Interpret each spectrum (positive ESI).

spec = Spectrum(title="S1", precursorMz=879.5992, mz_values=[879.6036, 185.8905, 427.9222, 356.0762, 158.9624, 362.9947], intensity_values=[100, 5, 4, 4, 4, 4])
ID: Tentative composition C44H88NaO15+. Another ion of the same compound would help confirm this. tR 9.1 min.

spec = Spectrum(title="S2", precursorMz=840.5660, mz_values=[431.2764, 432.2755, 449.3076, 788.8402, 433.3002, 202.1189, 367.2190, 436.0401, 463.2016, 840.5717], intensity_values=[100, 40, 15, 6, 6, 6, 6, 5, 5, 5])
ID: The ion is C48H80NaO10+. The selected precursor is its M+1 isotope peak. Estimated probability 0.96. tR 5.3 min.

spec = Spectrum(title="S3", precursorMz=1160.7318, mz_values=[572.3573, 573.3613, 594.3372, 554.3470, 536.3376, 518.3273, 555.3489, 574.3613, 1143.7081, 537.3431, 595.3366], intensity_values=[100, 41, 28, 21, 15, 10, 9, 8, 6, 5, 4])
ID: Tentative composition C66H102N3O14+. Another ion of the same compound would help confirm this. Some main peaks are unassigned, so the spectrum may be mixed. tR 5.0 min.

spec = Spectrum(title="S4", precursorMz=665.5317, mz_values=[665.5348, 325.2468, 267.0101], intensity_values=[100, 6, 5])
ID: Ion C38H74NaO7+, likely [M+Na]+ of C38H74O7; structure open. This scan alone may not settle the call. Estimated probability 0.85. tR 11.7 min.

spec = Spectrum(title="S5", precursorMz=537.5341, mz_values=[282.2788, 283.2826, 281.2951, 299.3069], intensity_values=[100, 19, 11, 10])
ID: [M+H]+ of C34H68N2O2; a weak lead is N-[2-(hexadecanoylamino)ethyl]hexadecanamide, CCCCCCCCCCCCCCCC(=O)NCCNC(=O)CCCCCCCCCCCCCCC or something close to it. Class: Fatty Acyls. Estimated probability 0.68. tR 9.8 min.
Assigned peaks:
- 299.3069: C18H39N2O+
- 282.2788: C18H36NO+
- 281.2951: C18H37N2+
Ranked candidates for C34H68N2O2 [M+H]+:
- N-[2-(hexadecanoylamino)ethyl]hexadecanamide, CCCCCCCCCCCCCCCC(=O)NCCNC(=O)CCCCCCCCCCCCCCC, p=68%
- something else, p=32%

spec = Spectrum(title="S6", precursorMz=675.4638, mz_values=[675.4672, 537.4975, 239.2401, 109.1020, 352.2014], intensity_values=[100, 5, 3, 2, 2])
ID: Tentative composition C34H68NaO11+. Another ion of the same compound would help confirm this. tR 8.5 min.

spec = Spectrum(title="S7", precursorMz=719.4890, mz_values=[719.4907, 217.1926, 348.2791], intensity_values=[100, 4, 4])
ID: [M+Na]+ of C36H72O12; a weak lead is CCCCCCCCCCCCCCCC(=O)OCCOCCOCCOCCOCCOCCOCCOCCOCCOCCO or something close to it. Another ion of the same compound would help confirm this. Estimated probability 0.58. tR 8.4 min.

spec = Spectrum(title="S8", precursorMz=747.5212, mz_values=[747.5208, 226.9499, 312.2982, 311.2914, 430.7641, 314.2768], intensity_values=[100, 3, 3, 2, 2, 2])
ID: Tentative composition C38H76NaO12+. This scan alone may not settle the call. tR 9.2 min.

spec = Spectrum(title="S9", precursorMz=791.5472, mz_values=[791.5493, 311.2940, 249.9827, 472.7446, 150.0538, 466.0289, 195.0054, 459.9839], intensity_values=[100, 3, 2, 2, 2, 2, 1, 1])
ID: Ion C40H80NaO13+, likely [M+Na]+ of C40H80O13; structure open. Another ion of the same compound would help confirm this. Estimated probability 0.80. tR 9.2 min.
Assigned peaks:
- 791.5493: C40H80NaO13+ (precursor)
- 311.2940: C20H39O2+

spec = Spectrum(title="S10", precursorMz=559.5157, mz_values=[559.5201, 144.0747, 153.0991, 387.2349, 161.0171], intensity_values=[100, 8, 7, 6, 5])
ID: The ion is C34H68N2NaO2+. Another ion of the same compound would help confirm this. tR 9.6 min.

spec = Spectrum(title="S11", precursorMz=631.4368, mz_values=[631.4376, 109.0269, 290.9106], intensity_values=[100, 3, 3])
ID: [M+Na]+ of C32H64O10; a weak lead is CCCCCCCCCCCCCCCC(=O)OCCOCCOCCOCCOCCOCCOCCOCCO or something close to it. Another ion of the same compound would help confirm this. Estimated probability 0.68. tR 8.5 min.

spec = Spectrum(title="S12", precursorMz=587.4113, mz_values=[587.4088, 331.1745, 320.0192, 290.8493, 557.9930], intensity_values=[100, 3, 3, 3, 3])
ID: The ion is C30H60NaO9+. Another ion of the same compound would help confirm this. tR 8.6 min.

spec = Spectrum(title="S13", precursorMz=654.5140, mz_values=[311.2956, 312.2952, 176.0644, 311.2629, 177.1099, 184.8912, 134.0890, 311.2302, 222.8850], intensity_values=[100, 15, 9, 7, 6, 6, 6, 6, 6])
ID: [M+NH4]+ of C34H68O10; a weak lead is CCCCCCCCCCCCCCCCCC(=O)OCCOCCOCCOCCOCCOCCOCCOCCO or something close to it. This scan alone may not settle the call. Estimated probability 0.50. tR 9.3 min.
Assigned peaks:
- 311.2956: C20H39O2+
Ranked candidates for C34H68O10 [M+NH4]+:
- CCCCCCCCCCCCCCCCCC(=O)OCCOCCOCCOCCOCCOCCOCCOCCO, p=50%
- something else, p=50%

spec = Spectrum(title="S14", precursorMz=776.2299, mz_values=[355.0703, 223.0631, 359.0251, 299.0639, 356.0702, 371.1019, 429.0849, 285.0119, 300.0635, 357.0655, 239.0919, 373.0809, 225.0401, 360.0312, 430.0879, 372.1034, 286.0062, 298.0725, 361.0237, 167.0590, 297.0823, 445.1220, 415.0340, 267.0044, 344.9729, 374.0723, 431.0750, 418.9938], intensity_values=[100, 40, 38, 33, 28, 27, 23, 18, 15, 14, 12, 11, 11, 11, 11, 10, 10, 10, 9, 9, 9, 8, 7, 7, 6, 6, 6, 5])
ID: Likely siloxane background ion. Estimated probability 0.95. tR 10.4 min.

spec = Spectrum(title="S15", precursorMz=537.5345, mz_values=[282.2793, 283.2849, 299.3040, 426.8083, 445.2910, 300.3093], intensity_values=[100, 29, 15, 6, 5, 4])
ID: [M+H]+ of C34H68N2O2; a weak lead is N-[2-(hexadecanoylamino)ethyl]hexadecanamide, CCCCCCCCCCCCCCCC(=O)NCCNC(=O)CCCCCCCCCCCCCCC or something close to it. Class: Fatty Acyls. This scan alone may not settle the call. Estimated probability 0.59. tR 10.3 min.
Assigned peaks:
- 299.3040: C18H39N2O+
- 282.2793: C18H36NO+
Ranked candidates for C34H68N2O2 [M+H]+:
- N-[2-(hexadecanoylamino)ethyl]hexadecanamide, CCCCCCCCCCCCCCCC(=O)NCCNC(=O)CCCCCCCCCCCCCCC, p=59%
- something else, p=41%

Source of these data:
Acquired on: maXis
Sample: time: 24 h; setting: bioreactor; treatment: Tyrosocholic acid
Data set: Bile Acid Bioreactor Samples
